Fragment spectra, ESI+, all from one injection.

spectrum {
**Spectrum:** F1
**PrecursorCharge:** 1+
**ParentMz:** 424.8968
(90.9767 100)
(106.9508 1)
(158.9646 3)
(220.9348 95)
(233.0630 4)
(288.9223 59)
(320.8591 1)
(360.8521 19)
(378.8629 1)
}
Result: Reads as inorganic or metal-containing ion. A better scan would help confirm this. (p = 0.78). tR 0.6 min.

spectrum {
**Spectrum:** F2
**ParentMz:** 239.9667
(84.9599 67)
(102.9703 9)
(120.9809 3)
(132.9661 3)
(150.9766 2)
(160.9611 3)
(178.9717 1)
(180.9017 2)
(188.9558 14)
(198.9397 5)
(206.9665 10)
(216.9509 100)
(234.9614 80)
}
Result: Reads as inorganic or metal-containing ion. (p = 0.80). tR 0.6 min.

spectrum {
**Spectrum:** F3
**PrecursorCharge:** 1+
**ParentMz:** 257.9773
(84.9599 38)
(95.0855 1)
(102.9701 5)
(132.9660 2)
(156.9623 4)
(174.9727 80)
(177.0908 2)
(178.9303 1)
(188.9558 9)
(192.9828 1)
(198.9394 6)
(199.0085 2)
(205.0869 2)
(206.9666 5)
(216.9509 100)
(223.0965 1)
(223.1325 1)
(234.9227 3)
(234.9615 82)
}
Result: Reads as inorganic or metal-containing ion. (p = 0.80). tR 0.6 min.

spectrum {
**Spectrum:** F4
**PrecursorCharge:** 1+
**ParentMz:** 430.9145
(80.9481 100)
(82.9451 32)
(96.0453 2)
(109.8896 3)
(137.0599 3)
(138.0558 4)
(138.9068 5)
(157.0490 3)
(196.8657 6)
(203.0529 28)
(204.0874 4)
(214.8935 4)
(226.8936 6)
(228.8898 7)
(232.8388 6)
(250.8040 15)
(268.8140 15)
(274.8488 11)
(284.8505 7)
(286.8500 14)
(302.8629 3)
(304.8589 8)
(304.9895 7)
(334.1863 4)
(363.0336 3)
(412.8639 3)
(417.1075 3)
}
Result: Reads as inorganic or metal-containing ion. (p = 0.80). tR 0.6 min.

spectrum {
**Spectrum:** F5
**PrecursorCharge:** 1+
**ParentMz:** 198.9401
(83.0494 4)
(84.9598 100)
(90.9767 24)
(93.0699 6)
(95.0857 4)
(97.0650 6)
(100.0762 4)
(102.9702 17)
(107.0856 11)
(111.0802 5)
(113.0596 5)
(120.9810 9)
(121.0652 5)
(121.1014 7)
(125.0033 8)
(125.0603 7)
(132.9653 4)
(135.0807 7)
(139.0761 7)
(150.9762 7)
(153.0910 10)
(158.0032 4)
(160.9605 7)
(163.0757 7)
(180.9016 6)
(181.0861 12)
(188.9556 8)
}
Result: Likely calcium adduct ion: CaCH3O9+. (p = 0.65). tR 0.6 min.

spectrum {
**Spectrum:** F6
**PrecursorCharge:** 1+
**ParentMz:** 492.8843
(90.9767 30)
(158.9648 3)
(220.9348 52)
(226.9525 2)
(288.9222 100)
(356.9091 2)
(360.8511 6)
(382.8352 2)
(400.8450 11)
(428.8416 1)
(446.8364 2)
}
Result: Reads as inorganic or metal-containing ion. (p = 0.80). tR 0.6 min.

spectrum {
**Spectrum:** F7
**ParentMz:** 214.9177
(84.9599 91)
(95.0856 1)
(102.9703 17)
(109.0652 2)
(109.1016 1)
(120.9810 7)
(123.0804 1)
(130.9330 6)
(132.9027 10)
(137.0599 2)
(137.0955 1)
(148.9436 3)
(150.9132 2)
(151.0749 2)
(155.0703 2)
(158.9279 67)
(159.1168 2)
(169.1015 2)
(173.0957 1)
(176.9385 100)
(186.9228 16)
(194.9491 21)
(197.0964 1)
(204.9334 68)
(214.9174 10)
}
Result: Reads as inorganic or metal-containing ion. (p = 0.80). tR 0.6 min.

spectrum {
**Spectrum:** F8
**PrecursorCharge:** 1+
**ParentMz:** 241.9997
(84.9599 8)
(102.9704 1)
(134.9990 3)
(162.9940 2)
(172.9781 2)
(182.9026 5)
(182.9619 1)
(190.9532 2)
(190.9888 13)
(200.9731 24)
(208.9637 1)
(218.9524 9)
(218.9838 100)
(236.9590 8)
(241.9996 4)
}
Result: Reads as inorganic or metal-containing ion. (p = 0.80). tR 0.6 min.

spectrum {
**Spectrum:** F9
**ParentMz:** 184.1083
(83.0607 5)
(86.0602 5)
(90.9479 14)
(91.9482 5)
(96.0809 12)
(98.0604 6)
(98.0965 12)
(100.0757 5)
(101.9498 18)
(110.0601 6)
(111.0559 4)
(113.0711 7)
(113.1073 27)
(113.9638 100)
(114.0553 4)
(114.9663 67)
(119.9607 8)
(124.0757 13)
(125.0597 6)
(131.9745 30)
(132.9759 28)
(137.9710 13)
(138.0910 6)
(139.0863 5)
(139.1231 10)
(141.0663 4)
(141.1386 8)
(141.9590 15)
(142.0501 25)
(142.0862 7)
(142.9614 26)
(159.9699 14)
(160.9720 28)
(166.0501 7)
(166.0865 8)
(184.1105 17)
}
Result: Tentative composition C8H14N3O2+. A better scan would help confirm this. Some main peaks are unassigned, so the spectrum may be mixed. tR 0.5 min.

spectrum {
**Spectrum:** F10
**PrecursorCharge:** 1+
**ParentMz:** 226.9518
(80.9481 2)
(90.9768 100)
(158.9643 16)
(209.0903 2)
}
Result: Reads as inorganic or metal-containing ion. (p = 0.65). tR 0.6 min.

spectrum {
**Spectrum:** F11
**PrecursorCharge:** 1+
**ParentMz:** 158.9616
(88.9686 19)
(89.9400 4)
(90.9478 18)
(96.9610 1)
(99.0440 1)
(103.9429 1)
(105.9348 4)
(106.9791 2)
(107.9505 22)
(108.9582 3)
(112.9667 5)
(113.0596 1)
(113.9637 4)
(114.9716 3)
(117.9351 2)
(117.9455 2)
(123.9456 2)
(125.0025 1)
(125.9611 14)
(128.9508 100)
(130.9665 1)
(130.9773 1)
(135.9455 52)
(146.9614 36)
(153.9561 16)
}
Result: Reads as inorganic or metal-containing ion. (p = 0.80). tR 0.5 min.

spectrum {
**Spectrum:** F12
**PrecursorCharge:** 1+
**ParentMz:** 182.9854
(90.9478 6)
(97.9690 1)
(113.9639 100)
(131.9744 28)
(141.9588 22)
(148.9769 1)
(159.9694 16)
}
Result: Reads as inorganic or metal-containing ion. (p = 0.80). tR 0.5 min.

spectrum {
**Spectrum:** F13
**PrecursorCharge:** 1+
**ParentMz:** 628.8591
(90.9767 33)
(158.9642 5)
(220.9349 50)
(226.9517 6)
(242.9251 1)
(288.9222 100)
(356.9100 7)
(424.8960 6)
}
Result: Reads as inorganic or metal-containing ion. (p = 0.80). tR 0.6 min.

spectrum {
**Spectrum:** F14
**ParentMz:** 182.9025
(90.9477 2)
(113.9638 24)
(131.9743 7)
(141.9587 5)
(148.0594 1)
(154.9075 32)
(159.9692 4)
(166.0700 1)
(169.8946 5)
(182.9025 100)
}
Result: Reads as inorganic or metal-containing ion. (p = 0.80). tR 0.5 min.

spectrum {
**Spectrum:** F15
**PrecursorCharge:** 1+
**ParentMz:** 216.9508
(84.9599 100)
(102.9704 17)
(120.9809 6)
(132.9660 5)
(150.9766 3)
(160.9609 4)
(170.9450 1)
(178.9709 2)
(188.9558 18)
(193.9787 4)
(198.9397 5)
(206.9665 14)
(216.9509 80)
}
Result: Reads as inorganic or metal-containing ion. (p = 0.80). tR 0.6 min.

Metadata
Source given for the study: environmental samples
MS platform: Q Exactive
Study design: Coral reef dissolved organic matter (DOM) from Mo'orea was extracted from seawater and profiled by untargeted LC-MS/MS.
Setting: coral reef, Mo'orea
Method: Q Exactive LC-MS/MS, PPL extract
Material: seawater DOM (PPL extract)
Project: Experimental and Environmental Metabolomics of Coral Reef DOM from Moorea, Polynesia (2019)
